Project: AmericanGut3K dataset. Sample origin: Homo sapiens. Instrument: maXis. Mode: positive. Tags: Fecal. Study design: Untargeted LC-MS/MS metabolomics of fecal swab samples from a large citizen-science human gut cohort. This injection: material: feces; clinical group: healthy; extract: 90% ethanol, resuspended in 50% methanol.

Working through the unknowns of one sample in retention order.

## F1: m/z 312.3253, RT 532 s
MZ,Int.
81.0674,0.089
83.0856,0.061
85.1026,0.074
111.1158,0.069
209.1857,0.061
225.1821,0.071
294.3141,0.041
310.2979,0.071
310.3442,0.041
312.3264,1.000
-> Mass differences fit H2O to 294.3141. Ion formula C20H42NO+; adduct and structure open. This scan alone may not settle the call.

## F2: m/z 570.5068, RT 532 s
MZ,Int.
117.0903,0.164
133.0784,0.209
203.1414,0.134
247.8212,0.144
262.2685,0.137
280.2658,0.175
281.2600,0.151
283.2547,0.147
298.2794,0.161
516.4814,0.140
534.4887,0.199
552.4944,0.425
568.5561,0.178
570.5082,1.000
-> Mass differences fit H2O to 552.4944. Best ion formula, uncertain: C34H68NO5+.

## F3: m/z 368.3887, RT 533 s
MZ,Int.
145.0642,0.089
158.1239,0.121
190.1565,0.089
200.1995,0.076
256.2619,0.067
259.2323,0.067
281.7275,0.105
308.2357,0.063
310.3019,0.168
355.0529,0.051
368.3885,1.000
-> Best ion formula, uncertain: C24H50NO+. This scan alone may not settle the call.

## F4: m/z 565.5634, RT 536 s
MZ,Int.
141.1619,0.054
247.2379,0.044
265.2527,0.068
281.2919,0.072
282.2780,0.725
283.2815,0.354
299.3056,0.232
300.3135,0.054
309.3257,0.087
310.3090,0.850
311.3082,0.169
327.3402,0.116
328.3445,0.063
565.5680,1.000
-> [M+H]+ of C36H72N2O2; probably N-[2-(hexadecanoylamino)ethyl]octadecanamide, CCCCCCCCCCCCCCCCCC(=O)NCCNC(=O)CCCCCCCCCCCCCCC or a near isomer.
Ranked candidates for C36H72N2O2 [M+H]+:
- N-[2-(hexadecanoylamino)ethyl]octadecanamide, CCCCCCCCCCCCCCCCCC(=O)NCCNC(=O)CCCCCCCCCCCCCCC 0.71
- none of these 0.29

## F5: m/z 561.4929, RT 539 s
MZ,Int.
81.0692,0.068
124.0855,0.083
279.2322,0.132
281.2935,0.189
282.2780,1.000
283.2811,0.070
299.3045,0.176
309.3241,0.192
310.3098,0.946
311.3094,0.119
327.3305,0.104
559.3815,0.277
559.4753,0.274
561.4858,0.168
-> Best ion formula, uncertain: C36H65O4+. This scan alone may not settle the call.

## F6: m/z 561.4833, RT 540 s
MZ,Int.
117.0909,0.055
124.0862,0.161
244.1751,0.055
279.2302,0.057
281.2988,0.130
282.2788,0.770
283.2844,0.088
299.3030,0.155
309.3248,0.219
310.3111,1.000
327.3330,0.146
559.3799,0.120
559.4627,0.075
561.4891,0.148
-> Best ion formula, uncertain: C36H65O4+. This scan alone may not settle the call. Some main peaks are unassigned, so the spectrum may be mixed.

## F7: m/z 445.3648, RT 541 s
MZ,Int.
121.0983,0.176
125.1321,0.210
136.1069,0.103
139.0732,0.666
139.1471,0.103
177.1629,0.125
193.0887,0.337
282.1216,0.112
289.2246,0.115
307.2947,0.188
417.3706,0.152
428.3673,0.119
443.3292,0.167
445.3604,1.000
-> Mass differences fit CO to 417.3706. Best ion formula, uncertain: C29H49O3+. This scan alone may not settle the call.

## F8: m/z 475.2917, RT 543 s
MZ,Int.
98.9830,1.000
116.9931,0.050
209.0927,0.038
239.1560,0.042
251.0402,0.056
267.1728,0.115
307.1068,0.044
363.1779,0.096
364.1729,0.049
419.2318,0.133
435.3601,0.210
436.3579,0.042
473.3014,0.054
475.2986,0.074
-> Best ion formula, uncertain: C28H44O4P+. This scan alone may not settle the call.
Ranked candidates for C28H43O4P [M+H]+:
- CC(C)(C)CC(C)(C)c1ccc(OP(=O)(O)Oc2ccc(C(C)(C)CC(C)(C)C)cc2)cc1 0.12
- bis(2,4-ditert-butylphenyl) hydrogen phosphate, CC(C)(C)c1ccc(OP(=O)(O)Oc2ccc(C(C)(C)C)cc2C(C)(C)C)c(C(C)(C)C)c1 0.04
- none of these 0.84

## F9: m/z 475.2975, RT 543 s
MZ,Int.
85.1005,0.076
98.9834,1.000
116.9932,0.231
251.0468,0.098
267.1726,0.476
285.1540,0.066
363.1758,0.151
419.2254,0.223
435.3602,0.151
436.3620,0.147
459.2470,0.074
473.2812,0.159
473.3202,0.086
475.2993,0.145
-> Best ion formula, uncertain: C28H44O4P+. This scan alone may not settle the call.
Ranked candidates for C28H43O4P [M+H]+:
- CC(C)(C)CC(C)(C)c1ccc(OP(=O)(O)Oc2ccc(C(C)(C)CC(C)(C)C)cc2)cc1 0.12
- bis(2,4-ditert-butylphenyl) hydrogen phosphate, CC(C)(C)c1ccc(OP(=O)(O)Oc2ccc(C(C)(C)C)cc2C(C)(C)C)c(C(C)(C)C)c1 0.04
- none of these 0.84

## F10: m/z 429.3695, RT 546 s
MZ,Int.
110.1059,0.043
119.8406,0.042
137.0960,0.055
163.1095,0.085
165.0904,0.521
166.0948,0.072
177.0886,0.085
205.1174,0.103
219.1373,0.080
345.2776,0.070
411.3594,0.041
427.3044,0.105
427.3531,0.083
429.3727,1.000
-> Best ion formula, uncertain: C29H49O2+.

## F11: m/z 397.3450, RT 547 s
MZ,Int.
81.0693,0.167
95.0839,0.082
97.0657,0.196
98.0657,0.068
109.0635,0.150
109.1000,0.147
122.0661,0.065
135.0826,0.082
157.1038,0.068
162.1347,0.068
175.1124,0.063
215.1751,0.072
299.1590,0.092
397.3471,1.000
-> Best ion formula, uncertain: C28H45O+.

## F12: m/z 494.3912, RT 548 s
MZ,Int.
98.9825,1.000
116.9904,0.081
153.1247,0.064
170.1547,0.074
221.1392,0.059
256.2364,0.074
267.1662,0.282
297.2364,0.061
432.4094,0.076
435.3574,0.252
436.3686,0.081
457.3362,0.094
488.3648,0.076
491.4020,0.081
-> Best ion formula, uncertain: C26H57NO5P+. This scan alone may not settle the call.

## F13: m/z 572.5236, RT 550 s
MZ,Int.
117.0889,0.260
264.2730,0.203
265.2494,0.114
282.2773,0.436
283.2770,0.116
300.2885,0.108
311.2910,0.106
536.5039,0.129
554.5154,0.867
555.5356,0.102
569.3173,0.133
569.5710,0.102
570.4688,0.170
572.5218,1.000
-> Mass differences fit H2O to 554.5154, 2 H2O to 536.5039. Best ion formula, uncertain: C34H70NO5+. Likely class: Sphingolipids.

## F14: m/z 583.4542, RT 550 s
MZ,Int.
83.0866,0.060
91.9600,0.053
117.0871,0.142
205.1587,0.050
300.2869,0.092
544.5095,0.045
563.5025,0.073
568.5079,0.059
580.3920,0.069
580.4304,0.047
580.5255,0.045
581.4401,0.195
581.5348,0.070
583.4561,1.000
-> Fragments with one fitting formula: 83.0866 C6H11+.

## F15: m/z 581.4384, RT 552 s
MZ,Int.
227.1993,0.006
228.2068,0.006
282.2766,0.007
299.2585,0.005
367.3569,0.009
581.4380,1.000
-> Best ion formula, uncertain: C32H62NaO7+. Another ion of the same compound would help confirm this.

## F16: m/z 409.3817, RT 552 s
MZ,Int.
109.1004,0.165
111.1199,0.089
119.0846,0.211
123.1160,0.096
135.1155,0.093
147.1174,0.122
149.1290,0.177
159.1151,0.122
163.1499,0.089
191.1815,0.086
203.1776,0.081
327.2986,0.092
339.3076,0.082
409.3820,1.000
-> Ion formula C30H49+; adduct and structure open. This scan alone may not settle the call.

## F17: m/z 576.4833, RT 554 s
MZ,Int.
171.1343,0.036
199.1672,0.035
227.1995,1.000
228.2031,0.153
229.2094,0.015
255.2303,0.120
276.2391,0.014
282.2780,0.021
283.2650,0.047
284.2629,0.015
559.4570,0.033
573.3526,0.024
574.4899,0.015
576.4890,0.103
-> Tentatively CCCCCCCCCCCC(=O)OCCOCCOCCOCCOC(=O)CCCCCCCCCCC or a related isomer (C32H62O7, [M+NH4]+). Likely class: Glycerolipids.
Ranked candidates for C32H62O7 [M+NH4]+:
- CCCCCCCCCCCC(=O)OCCOCCOCCOCCOC(=O)CCCCCCCCCCC 0.65
- none of these 0.35

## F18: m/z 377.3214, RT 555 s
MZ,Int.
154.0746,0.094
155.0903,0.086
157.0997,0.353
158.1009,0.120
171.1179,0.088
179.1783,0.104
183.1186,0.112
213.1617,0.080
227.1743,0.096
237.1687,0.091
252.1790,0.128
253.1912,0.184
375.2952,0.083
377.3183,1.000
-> Ion formula C28H41+; adduct and structure open. This scan alone may not settle the call.

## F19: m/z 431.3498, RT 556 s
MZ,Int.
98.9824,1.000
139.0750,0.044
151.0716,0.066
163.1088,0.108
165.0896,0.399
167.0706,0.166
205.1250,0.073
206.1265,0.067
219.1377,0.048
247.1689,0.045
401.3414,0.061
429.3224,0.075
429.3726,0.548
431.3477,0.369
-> Best ion formula, uncertain: C28H47O3+. This scan alone may not settle the call. Some main peaks are unassigned, so the spectrum may be mixed.

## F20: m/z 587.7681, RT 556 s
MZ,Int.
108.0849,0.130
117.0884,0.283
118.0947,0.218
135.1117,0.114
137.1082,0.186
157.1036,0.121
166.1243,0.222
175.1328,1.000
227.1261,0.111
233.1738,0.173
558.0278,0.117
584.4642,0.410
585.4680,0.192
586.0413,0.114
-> Fragments with one fitting formula: 137.1082 C8H13N2+.

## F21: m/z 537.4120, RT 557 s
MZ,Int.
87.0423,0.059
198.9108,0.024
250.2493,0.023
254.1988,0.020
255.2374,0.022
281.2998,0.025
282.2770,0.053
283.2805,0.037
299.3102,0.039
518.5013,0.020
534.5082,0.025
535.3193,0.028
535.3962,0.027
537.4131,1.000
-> Ion formula C30H58NaO6+; adduct and structure open. Another ion of the same compound would help confirm this.

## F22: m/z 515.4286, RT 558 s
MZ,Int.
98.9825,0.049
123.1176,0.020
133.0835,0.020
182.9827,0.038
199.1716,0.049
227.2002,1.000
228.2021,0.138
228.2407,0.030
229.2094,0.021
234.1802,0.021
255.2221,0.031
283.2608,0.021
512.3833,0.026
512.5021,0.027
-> Tentatively 2-[2-(2-dodecanoyloxyethoxy)ethoxy]ethyl dodecanoate, CCCCCCCCCCCC(=O)OCCOCCOCCOC(=O)CCCCCCCCCCC or a related isomer (C30H58O6, [M+H]+).
Ranked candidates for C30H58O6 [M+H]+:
- 2-[2-(2-dodecanoyloxyethoxy)ethoxy]ethyl dodecanoate, CCCCCCCCCCCC(=O)OCCOCCOCCOC(=O)CCCCCCCCCCC 0.52
- none of these 0.48

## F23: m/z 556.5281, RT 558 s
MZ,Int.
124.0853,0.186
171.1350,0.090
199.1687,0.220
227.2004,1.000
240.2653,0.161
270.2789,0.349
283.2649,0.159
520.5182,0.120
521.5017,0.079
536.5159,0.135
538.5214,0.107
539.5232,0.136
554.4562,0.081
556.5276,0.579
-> Best ion formula, uncertain: C34H70NO4+.

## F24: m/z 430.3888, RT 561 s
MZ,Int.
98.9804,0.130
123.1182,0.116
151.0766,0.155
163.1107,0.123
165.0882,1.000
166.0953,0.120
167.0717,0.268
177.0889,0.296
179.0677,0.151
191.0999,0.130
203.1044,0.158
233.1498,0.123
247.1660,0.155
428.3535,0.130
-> Best ion formula, uncertain: C25H52NO4+. This scan alone may not settle the call.

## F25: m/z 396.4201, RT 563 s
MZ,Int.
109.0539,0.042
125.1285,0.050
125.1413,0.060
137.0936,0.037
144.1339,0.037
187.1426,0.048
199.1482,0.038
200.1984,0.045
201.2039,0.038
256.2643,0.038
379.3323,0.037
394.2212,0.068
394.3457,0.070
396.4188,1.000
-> Ion formula C26H54NO+; adduct and structure open. This scan alone may not settle the call.

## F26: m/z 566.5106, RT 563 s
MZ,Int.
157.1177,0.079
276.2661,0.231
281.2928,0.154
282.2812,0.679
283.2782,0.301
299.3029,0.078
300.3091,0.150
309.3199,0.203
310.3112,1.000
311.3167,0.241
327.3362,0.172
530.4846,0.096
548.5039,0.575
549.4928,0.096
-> C35H68NO4+; most likely C35H67NO4 as [M+H]+. No structure assigned.

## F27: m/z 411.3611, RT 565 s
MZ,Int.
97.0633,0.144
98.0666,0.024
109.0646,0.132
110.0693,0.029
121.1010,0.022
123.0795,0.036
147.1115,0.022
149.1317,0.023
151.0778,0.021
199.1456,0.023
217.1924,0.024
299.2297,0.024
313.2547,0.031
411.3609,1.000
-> Best ion formula, uncertain: C29H47O+. Likely class: Steroids and steroid derivatives.
Ranked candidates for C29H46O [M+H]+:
- Stigmasta-4,22-dien-3-one, CCC(C=CC(C)C1CCC2C3CCC4=CC(=O)CCC4(C)C3CCC12C)C(C)C 0.09
- C=C(CCC(C)C1CCC2C3CCC4=CC(=O)CCC4(C)C3CCC12C)C(C)(C)C 0.07
- CCC(=CCC(C)C)C(C)C1CCC2C3CCC4=CC(=O)CCC4(C)C3CCC12C 0.06
- C=C(C)C(C)(C)CCC(C)C1CCC2C3CCC4=CC(=O)CCC4(C)C3CCC12C 0.05
- Stigmasta-4,25-dien-3-one, C=C(C)C(CC)CCC(C)C1CCC2C3CCC4=CC(=O)CCC4(C)C3CCC12C 0.03
- none of these 0.70

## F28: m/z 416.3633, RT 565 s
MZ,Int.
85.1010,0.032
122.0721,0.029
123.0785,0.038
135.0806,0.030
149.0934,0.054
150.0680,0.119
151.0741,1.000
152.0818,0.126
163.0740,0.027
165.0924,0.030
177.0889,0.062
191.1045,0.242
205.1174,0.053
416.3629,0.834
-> Tentative formulas, best first: C26H46N3O+, score 0.20.

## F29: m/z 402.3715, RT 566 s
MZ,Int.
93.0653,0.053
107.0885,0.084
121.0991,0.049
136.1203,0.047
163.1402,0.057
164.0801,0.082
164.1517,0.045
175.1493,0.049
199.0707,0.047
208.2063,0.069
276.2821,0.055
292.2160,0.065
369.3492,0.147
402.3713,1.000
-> Best ion formula, uncertain: C27H48NO+. This scan alone may not settle the call.
